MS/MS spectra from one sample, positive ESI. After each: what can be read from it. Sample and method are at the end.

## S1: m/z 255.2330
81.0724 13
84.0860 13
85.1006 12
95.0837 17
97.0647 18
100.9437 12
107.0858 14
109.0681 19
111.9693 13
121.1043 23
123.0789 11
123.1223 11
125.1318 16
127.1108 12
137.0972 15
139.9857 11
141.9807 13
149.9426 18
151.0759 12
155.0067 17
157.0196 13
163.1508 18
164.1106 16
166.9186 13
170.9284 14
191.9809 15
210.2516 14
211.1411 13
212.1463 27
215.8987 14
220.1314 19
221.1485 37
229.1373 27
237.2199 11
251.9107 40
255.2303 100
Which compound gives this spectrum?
Small ions: 85.1006 C6H13+. No confident formula. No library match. Retention 6.8 min.

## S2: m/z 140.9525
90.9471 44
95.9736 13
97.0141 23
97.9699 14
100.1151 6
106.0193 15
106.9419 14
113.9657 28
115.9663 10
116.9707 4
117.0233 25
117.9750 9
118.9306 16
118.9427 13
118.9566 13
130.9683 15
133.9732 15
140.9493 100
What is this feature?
Likely inorganic or metal-containing ion. Retention 6.2 min.

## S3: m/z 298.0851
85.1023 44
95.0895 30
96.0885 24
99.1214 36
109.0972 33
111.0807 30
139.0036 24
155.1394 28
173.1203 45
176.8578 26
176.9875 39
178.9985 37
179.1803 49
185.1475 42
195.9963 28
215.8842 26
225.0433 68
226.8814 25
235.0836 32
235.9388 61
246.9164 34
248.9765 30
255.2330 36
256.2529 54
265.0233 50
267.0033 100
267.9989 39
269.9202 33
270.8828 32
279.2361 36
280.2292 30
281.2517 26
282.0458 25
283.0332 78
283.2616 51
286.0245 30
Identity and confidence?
Small ions: 85.1023 C6H13+. No confident formula. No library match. Retention 6.7 min.

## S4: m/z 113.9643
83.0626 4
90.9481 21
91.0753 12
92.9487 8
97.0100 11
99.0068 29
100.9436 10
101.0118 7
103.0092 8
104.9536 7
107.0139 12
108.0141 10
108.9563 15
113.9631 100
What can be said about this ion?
Probably not a sample metabolite as such: iron adduct ion, FeC2H4NO+. This scan alone may not settle the call. Retention 6.3 min.

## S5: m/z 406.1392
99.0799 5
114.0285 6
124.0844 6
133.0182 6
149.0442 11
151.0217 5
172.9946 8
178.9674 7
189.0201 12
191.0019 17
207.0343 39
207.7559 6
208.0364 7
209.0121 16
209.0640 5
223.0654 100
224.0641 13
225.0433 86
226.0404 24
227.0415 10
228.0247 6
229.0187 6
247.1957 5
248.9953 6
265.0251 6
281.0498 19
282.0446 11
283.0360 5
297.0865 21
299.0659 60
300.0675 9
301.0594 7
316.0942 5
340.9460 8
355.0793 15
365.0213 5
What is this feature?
Likely siloxane background ion. Retention 5.9 min.

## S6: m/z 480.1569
167.0579 16
168.0560 11 C10H6N3+
169.0136 7 C5H7F2O2S+
181.0849 7
191.0046 19
204.9182 9
206.9264 10
207.0435 16
207.9588 7
221.0199 7
223.0659 63 C11H13NO2S+•
224.0688 12
225.0450 100
226.0439 17
226.0807 7
230.0071 7
235.0328 9
245.0640 8
248.9864 9
281.0600 10
283.0316 13
284.0314 7
285.0101 8
292.1317 7
297.0876 19
298.0489 7
299.0649 66
300.0592 7
301.0607 26
317.2597 7
323.2076 8
355.0692 27 C19H14FNO3S+•
371.1014 12
443.2172 8
477.2826 17
478.3091 10
What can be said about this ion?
Tentative composition C23H25F3N3O3S+. This ion alone may not settle the call. Retention 6.6 min.

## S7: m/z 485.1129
95.0039 4 C4FN2+
96.0899 4
101.0736 4
124.0487 5
137.0618 5 C5H10FO3+
147.9268 4
155.1838 4
171.0185 4
179.0242 4
183.1215 4 C11H19S+
201.1057 4
204.8385 4
207.0280 5
216.9597 5
223.0907 5
224.0579 5
225.0630 8
290.0731 7
299.0692 6
301.0618 7
304.0186 4
309.1398 4
327.1284 5
327.2699 7
355.1147 4
370.0503 5
376.2059 6
397.2011 5
399.1836 4
440.1128 4 C22H21F2NNaO3S+
447.7908 5
455.2053 8
459.1468 4
482.8022 6
483.1719 5
485.1109 100 precursor
What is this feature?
Tentative composition C23H21F3N2NaO3S+. This ion alone may not settle the call. Retention 6.4 min.

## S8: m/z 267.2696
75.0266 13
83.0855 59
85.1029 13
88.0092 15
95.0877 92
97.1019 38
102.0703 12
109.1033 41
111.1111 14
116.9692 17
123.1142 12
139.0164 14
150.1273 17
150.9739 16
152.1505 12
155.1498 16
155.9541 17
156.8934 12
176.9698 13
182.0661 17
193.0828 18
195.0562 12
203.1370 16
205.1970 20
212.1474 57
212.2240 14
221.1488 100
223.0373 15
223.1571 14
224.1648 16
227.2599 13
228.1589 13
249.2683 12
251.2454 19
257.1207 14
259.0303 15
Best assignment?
Tentative composition C18H35O+. Much of the strong signal is not assigned to this ion. Retention 6.3 min.

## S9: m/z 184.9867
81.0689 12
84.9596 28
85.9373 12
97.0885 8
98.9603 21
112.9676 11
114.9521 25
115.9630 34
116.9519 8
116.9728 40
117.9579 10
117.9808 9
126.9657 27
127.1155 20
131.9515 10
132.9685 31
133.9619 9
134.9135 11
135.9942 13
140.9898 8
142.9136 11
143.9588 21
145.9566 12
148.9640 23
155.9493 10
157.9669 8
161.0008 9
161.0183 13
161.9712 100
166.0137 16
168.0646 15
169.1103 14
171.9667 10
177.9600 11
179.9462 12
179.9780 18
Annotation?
Likely inorganic or metal-containing ion. Retention 6.3 min.

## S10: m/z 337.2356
82.0270 7
89.0605 7
109.0301 13
122.9937 6
125.0226 35
135.0405 5
135.1207 6
139.0377 100 C5H8NaO3+
140.9537 6
151.0736 6 C7H12NaO2+
153.0567 6
154.0571 5
165.0540 7
166.0560 5
168.0791 7
170.9861 5
189.0076 6
189.1052 5
195.0521 6
216.2277 7
220.9616 6
224.9218 5
232.0576 6
247.2049 5
249.1865 6 C16H25O2+
250.0744 6
261.0286 5
271.0510 6
273.0836 5
277.1382 9
277.2033 7
279.1521 6
294.9671 7
317.2085 14
335.2189 24
337.2382 20 precursor
What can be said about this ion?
Tentative composition C18H34NaO4+. Retention 6.3 min.

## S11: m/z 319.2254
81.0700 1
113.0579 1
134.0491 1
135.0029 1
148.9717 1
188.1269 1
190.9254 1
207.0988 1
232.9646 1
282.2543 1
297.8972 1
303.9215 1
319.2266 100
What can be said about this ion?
Tentative composition C18H32NaO3+. This ion alone may not settle the call. Retention 6.0 min.

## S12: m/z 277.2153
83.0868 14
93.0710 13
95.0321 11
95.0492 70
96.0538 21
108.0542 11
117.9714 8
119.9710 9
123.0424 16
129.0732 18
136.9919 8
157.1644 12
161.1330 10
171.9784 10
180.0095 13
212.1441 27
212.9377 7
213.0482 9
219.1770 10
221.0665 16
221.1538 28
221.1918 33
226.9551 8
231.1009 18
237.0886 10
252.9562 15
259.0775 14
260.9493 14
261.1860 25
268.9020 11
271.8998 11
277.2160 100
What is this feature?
Small ions: 161.1330 C12H17+, 93.0710 C7H9+. No confident formula. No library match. Retention 6.1 min.

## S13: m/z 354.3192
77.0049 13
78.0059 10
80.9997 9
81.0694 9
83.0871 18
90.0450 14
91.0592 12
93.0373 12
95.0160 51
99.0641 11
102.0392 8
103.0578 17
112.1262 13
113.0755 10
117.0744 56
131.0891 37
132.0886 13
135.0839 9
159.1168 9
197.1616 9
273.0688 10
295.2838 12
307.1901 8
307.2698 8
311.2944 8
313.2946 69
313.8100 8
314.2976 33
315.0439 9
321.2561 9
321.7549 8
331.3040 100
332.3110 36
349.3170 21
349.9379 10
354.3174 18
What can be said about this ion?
Small ions: 81.0694 C6H9+. No confident formula. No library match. Retention 6.8 min.

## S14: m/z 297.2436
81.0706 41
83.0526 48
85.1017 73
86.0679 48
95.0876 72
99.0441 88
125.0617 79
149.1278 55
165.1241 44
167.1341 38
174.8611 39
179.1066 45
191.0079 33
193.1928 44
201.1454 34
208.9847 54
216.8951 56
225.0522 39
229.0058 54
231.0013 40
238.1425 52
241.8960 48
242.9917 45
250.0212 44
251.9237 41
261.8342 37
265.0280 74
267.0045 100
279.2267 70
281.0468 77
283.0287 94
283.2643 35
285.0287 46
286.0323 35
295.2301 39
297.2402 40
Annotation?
Tentative composition C18H33O3+. Much of the strong signal is not assigned to this ion. Retention 6.6 min.

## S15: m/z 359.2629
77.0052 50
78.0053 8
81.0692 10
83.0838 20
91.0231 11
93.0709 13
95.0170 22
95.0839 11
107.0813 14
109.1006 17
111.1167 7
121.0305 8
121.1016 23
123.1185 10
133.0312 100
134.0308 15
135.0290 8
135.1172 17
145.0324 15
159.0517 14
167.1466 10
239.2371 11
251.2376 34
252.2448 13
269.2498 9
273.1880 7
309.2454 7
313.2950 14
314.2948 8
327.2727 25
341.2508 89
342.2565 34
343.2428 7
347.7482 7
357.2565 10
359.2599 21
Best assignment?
Neutral losses: H2O to 341.2508. Small ions: 135.1172 C10H15+, 121.1016 C9H13+, 111.1167 C8H15+, 109.1006 C8H13+, 107.0813 C3H11N2O2+, 93.0709 C7H9+, 81.0692 C6H9+. No confident formula. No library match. Retention 6.2 min.

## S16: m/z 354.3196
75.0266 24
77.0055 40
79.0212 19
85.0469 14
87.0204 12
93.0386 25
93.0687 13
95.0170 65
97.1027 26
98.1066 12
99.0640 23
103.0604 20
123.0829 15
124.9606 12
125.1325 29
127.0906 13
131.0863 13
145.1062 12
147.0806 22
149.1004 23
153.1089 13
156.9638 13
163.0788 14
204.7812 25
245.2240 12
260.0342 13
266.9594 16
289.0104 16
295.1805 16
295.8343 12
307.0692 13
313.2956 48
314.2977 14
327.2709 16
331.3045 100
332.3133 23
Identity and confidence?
Small ions: 131.0863 C10H11+, 125.1325 C9H17+. No confident formula. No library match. Retention 6.2 min.

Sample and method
Mass spectrometer: maXis
Run details: run type: blank
Data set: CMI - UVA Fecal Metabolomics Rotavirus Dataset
